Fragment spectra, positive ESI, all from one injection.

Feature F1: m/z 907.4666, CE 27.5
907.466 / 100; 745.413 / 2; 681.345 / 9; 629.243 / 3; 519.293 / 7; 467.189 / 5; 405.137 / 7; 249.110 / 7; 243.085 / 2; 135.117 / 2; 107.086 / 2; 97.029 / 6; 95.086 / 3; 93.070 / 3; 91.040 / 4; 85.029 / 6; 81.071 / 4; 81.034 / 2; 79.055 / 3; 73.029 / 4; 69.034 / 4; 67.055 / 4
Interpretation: Ion C45H72NaO17+, likely [M+Na]+ of C45H72O17; structure open. (p = 0.85).
Assigned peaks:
  67.055 C5H7+
  69.034 C4H5O+
  73.029 C3H5O2+
  79.055 C6H7+
  81.034 C5H5O+
  81.071 C6H9+
  85.029 C4H5O2+
  91.040 C3H7O3+
  93.070 C7H9+
  95.086 C7H11+
  97.029 C5H5O2+
  107.086 C8H11+
  135.117 C10H15+
  243.085 C9H16NaO6+
  249.110 C12H18NaO4+
  405.137 C15H26NaO11+
  467.189 C21H32NaO10+
  519.293 C27H44NaO8+
  629.243 C27H42NaO15+
  907.466 C45H72NaO17+ (precursor)

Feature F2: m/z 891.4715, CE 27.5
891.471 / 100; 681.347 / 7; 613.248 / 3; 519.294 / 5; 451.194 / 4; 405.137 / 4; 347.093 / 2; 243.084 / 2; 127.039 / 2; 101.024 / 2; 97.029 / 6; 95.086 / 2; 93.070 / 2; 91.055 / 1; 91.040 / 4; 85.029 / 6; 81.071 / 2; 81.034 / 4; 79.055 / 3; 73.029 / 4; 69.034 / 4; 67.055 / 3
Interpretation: Tentative composition C45H72NaO16+. (p = 0.62).
Assigned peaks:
  67.055 C5H7+
  69.034 C4H5O+
  73.029 C3H5O2+
  79.055 C6H7+
  81.034 C5H5O+
  81.071 C6H9+
  85.029 C4H5O2+
  91.040 C3H7O3+
  91.055 C7H7+
  93.070 C7H9+
  95.086 C7H11+
  97.029 C5H5O2+
  101.024 C4H5O3+
  127.039 C6H7O3+
  243.084 C9H16NaO6+
  347.093 C21H15O5+
  405.137 C15H26NaO11+
  451.194 C21H32NaO9+
  519.294 C27H44NaO8+
  613.248 C27H42NaO14+
  681.347 C33H54NaO13+
  891.471 C45H72NaO16+ (precursor)

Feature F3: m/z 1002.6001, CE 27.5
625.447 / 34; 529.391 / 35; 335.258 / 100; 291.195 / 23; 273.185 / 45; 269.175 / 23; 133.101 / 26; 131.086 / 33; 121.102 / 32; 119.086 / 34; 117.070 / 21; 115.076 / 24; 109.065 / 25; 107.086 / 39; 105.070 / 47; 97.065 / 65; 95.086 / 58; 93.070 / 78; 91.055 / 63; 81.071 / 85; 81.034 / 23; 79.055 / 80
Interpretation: Ion C51H88NO18+, likely [M+NH4]+ of C51H84O18; structure open. (p = 0.77).
Assigned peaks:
  79.055 C6H7+
  81.034 C5H5O+
  81.071 C6H9+
  91.055 C7H7+
  93.070 C7H9+
  95.086 C7H11+
  97.065 C6H9O+
  105.070 C8H9+
  107.086 C8H11+
  109.065 C7H9O+
  115.076 C6H11O2+
  117.070 C9H9+
  119.086 C9H11+
  121.102 C9H13+
  131.086 C10H11+
  133.101 C10H13+
  269.175 C15H25O4+
  273.185 C18H25O2+
  291.195 C18H27O3+
  335.258 C21H35O3+
  625.447 C39H61O6+

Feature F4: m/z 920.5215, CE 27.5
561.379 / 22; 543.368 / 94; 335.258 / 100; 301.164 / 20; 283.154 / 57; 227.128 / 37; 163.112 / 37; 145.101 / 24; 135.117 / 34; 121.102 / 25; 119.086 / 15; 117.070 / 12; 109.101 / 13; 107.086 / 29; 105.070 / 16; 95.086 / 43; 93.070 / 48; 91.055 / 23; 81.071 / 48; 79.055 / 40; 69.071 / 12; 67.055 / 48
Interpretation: Tentative composition C45H78NO18+. (p = 0.63).
Assigned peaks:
  67.055 C5H7+
  69.071 C5H9+
  79.055 C6H7+
  81.071 C6H9+
  91.055 C7H7+
  93.070 C7H9+
  95.086 C7H11+
  105.070 C8H9+
  107.086 C8H11+
  109.101 C8H13+
  117.070 C9H9+
  119.086 C9H11+
  121.102 C9H13+
  135.117 C10H15+
  145.101 C11H13+
  163.112 C11H15O+
  227.128 C12H19O4+
  283.154 C15H23O5+
  335.258 C21H35O3+
  543.368 C33H51O6+
  561.379 C33H53O7+

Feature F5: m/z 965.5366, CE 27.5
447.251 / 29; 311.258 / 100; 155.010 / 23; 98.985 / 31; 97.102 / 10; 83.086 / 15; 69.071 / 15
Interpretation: Tentative composition C44H87O18P2+. (p = 0.69).
Assigned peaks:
  69.071 C5H9+
  83.086 C6H11+
  97.102 C7H13+
  98.985 H4O4P+
  155.010 C3H8O5P+
  311.258 C19H35O3+
  447.251 C22H40O7P+

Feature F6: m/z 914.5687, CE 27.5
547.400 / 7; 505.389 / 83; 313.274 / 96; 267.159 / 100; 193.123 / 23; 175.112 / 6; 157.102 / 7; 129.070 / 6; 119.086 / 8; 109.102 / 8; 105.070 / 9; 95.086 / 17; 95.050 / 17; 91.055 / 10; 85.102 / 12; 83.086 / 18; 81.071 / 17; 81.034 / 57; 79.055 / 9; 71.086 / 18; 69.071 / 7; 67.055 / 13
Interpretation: Low-mass fragments fit 157.102 C12H13+, 129.070 C10H9+, 119.086 C9H11+, 109.102 C8H13+, 105.070 C8H9+, 95.086 C7H11+, 95.050 C6H7O+, 91.055 C7H7+, 85.102 C6H13+, 83.086 C6H11+, 81.071 C6H9+, 81.034 C5H5O+, 79.055 C6H7+. Formula: undetermined. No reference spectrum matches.

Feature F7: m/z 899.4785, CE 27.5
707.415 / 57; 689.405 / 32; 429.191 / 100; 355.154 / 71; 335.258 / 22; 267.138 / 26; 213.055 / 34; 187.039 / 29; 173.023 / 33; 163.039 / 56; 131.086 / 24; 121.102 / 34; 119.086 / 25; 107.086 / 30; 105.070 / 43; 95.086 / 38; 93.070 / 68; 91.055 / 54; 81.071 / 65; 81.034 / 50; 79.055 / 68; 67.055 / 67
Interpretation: Low-mass fragments fit 131.086 C10H11+, 121.102 C9H13+, 119.086 C9H11+, 107.086 C8H11+, 105.070 C8H9+, 95.086 C7H11+, 93.070 C7H9+, 91.055 C7H7+, 81.071 C6H9+, 81.034 C5H5O+, 79.055 C6H7+. Possible markers: 91.055 (benzyl or tropylium). Formula: undetermined. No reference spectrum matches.

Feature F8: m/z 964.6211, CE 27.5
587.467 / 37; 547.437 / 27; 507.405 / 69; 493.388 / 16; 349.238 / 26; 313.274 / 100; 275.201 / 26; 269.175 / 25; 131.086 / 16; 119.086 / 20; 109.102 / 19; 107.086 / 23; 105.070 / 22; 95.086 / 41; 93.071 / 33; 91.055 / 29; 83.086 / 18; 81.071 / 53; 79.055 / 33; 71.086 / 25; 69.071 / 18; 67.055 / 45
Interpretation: Low-mass fragments fit 131.086 C10H11+, 119.086 C9H11+, 109.102 C8H13+, 107.086 C8H11+, 105.070 C8H9+, 95.086 C7H11+, 93.071 C7H9+, 91.055 C7H7+, 83.086 C6H11+, 81.071 C6H9+. Possible markers: 91.055 (benzyl or tropylium). Formula: undetermined. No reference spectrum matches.

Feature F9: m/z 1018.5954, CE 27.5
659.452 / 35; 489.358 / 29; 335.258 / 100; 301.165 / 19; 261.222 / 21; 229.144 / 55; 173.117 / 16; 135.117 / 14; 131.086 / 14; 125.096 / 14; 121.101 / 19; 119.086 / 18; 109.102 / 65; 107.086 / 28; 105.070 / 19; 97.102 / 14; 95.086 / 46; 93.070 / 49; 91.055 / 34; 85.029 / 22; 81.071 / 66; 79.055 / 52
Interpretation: Tentative composition C51H88NO19+. (p = 0.63).
Assigned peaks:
  79.055 C6H7+
  81.071 C6H9+
  85.029 C4H5O2+
  91.055 C7H7+
  93.070 C7H9+
  95.086 C7H11+
  97.102 C7H13+
  105.070 C8H9+
  107.086 C8H11+
  109.102 C8H13+
  119.086 C9H11+
  121.101 C9H13+
  125.096 C8H13O+
  131.086 C10H11+
  135.117 C10H15+
  173.117 C9H17O3+
  229.144 C12H21O4+
  261.222 C18H29O+
  301.165 C15H25O6+
  335.258 C21H35O3+
  489.358 C30H49O5+
  659.452 C39H63O8+

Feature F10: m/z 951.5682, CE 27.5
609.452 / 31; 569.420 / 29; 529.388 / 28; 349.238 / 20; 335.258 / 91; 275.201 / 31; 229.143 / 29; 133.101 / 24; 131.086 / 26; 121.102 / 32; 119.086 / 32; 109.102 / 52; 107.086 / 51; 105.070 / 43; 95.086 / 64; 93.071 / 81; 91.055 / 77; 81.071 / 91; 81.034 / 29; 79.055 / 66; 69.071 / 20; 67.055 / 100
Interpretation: Low-mass fragments fit 131.086 C10H11+, 121.102 C9H13+, 119.086 C9H11+, 109.102 C8H13+, 107.086 C8H11+, 105.070 C8H9+, 95.086 C7H11+, 93.071 C7H9+, 91.055 C7H7+, 81.071 C6H9+, 81.034 C5H5O+, 79.055 C6H7+. Possible markers: 91.055 (benzyl or tropylium). Formula: undetermined. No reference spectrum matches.

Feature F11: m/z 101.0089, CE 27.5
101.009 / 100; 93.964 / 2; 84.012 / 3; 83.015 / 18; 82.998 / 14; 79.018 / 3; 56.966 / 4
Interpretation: Precursor loses H2O to 82.998. Formula: undetermined. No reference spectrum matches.

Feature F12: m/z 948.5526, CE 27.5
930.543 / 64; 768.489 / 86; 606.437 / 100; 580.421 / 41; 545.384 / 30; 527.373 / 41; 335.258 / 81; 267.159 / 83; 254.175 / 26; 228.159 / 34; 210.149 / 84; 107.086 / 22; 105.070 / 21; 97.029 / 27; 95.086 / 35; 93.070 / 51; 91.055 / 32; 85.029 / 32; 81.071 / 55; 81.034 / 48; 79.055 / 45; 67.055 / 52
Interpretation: Tentative composition C47H82NO18+. (p = 0.59).
Assigned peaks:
  67.055 C5H7+
  79.055 C6H7+
  81.034 C5H5O+
  81.071 C6H9+
  85.029 C4H5O2+
  91.055 C7H7+
  93.070 C7H9+
  95.086 C7H11+
  97.029 C5H5O2+
  105.070 C8H9+
  107.086 C8H11+
  210.149 C12H20NO2+
  228.159 C12H22NO3+
  254.175 C14H24NO3+
  267.159 C15H23O4+
  335.258 C21H35O3+
  527.373 C33H51O5+
  545.384 C33H53O6+
  580.421 C33H58NO7+
  606.437 C35H60NO7+
  930.543 C47H80NO17+

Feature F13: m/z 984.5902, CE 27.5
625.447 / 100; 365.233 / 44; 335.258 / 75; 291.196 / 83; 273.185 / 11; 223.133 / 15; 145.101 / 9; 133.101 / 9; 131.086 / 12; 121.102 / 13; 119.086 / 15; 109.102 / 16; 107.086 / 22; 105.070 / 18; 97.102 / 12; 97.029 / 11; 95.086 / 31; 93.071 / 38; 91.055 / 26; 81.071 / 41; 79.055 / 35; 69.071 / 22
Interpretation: Low-mass fragments fit 145.101 C11H13+, 133.101 C10H13+, 131.086 C10H11+, 121.102 C9H13+, 119.086 C9H11+, 109.102 C8H13+, 107.086 C8H11+, 105.070 C8H9+, 97.102 C7H13+, 97.029 C5H5O2+, 95.086 C7H11+, 93.071 C7H9+, 91.055 C7H7+, 81.071 C6H9+. Possible markers: 91.055 (benzyl or tropylium). Formula: undetermined. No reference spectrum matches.

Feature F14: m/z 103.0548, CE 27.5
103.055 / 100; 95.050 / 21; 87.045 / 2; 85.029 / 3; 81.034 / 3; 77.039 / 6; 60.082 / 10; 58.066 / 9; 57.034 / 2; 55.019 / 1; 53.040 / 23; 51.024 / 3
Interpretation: Ion formula C8H7+; adduct and structure open.

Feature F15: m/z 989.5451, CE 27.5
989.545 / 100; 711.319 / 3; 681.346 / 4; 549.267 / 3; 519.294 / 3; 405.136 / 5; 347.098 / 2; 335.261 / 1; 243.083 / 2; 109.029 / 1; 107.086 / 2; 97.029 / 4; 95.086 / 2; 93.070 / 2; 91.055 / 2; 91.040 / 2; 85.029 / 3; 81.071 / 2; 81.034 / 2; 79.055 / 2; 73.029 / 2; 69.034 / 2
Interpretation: Tentative composition C51H82NaO17+. (p = 0.62).
Assigned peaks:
  69.034 C4H5O+
  73.029 C3H5O2+
  79.055 C6H7+
  81.034 C5H5O+
  81.071 C6H9+
  85.029 C4H5O2+
  91.040 C3H7O3+
  91.055 C7H7+
  93.070 C7H9+
  95.086 C7H11+
  97.029 C5H5O2+
  107.086 C8H11+
  109.029 C6H5O2+
  347.098 C14H19O10+
  519.294 C27H44NaO8+
  549.267 C27H42NaO10+
  681.346 C33H54NaO13+
  989.545 C51H82NaO17+ (precursor)

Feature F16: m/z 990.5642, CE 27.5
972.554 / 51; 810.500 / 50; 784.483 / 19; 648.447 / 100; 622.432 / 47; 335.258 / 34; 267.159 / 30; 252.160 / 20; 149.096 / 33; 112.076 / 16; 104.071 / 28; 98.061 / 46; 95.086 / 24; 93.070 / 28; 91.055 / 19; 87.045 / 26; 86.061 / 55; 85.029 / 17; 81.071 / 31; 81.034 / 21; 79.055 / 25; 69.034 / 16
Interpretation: Tentative composition C49H84NO19+. (p = 0.63).
Assigned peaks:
  69.034 C4H5O+
  79.055 C6H7+
  81.034 C5H5O+
  81.071 C6H9+
  85.029 C4H5O2+
  86.061 C4H8NO+
  87.045 C4H7O2+
  91.055 C7H7+
  93.070 C7H9+
  95.086 C7H11+
  98.061 C5H8NO+
  104.071 C4H10NO2+
  112.076 C6H10NO+
  149.096 C10H13O+
  252.160 C14H22NO3+
  267.159 C15H23O4+
  335.258 C21H35O3+
  622.432 C35H60NO8+
  648.447 C37H62NO8+
  810.500 C40H74O16+•
  972.554 C49H82NO18+

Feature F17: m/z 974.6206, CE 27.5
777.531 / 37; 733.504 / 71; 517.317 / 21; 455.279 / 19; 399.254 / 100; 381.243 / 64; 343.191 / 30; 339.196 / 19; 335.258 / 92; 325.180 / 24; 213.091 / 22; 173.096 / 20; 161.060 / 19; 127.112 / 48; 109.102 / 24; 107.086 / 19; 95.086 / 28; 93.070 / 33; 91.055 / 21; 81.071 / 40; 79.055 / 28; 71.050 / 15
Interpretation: Low-mass fragments fit 127.112 C8H15O+, 109.102 C8H13+, 107.086 C8H11+, 95.086 C7H11+, 93.070 C7H9+, 91.055 C7H7+, 81.071 C6H9+. Possible markers: 91.055 (benzyl or tropylium). Formula: undetermined. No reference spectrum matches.

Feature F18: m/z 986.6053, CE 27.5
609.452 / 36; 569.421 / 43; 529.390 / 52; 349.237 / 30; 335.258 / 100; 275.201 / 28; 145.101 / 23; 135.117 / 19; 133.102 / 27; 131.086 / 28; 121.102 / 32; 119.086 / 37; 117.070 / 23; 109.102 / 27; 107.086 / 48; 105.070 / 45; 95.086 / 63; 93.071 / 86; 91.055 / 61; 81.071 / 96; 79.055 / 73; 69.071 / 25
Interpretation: Low-mass fragments fit 145.101 C11H13+, 135.117 C10H15+, 133.102 C10H13+, 131.086 C10H11+, 121.102 C9H13+, 119.086 C9H11+, 117.070 C9H9+, 109.102 C8H13+, 107.086 C8H11+, 105.070 C8H9+, 95.086 C7H11+, 93.071 C7H9+, 91.055 C7H7+, 81.071 C6H9+. Possible markers: 91.055 (benzyl or tropylium). Formula: undetermined. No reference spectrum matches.

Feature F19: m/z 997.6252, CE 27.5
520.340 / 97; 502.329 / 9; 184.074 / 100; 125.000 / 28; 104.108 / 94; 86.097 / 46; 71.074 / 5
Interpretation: Low-mass fragments fit 104.108 C5H14NO+, 86.097 C5H12N+. Possible markers: 104.108 (choline). Formula: undetermined. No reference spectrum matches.

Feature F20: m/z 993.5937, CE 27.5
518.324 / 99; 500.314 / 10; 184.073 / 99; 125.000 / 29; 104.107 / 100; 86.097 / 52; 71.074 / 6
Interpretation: Low-mass fragments fit 104.107 C5H14NO+, 86.097 C5H12N+. Possible markers: 104.107 (choline). Formula: undetermined. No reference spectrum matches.

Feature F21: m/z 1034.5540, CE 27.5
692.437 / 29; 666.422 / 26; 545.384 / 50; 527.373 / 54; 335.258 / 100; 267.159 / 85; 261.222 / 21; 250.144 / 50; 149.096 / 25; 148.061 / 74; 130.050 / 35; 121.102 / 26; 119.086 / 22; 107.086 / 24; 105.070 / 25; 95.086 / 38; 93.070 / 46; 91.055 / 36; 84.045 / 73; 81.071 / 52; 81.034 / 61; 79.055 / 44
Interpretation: Tentative composition C50H84NO21+. (p = 0.77).
Assigned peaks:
  79.055 C6H7+
  81.034 C5H5O+
  81.071 C6H9+
  91.055 C7H7+
  93.070 C7H9+
  95.086 C7H11+
  105.070 C8H9+
  107.086 C8H11+
  119.086 C9H11+
  121.102 C9H13+
  149.096 C10H13O+
  250.144 C14H20NO3+
  261.222 C18H29O+
  267.159 C15H23O4+
  335.258 C21H35O3+
  666.422 C36H60NO10+
  692.437 C38H62NO10+

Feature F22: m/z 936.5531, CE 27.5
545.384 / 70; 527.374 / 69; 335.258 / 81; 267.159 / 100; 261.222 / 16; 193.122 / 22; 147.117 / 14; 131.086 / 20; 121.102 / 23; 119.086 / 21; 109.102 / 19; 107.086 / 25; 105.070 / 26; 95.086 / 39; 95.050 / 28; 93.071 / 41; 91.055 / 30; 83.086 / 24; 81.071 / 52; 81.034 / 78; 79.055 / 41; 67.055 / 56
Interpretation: Low-mass fragments fit 147.117 C11H15+, 131.086 C10H11+, 121.102 C9H13+, 119.086 C9H11+, 109.102 C8H13+, 107.086 C8H11+, 105.070 C8H9+, 95.086 C7H11+, 95.050 C6H7O+, 93.071 C7H9+, 91.055 C7H7+, 83.086 C6H11+, 81.071 C6H9+, 81.034 C5H5O+, 79.055 C6H7+. Possible markers: 91.055 (benzyl or tropylium). Formula: undetermined. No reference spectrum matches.

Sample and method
Species named by the depositors: Helianthus annuus
MS platform: Q Exactive
Study: Reference metabolome of Helianthus annuus, several tissues, redundant spectra removed
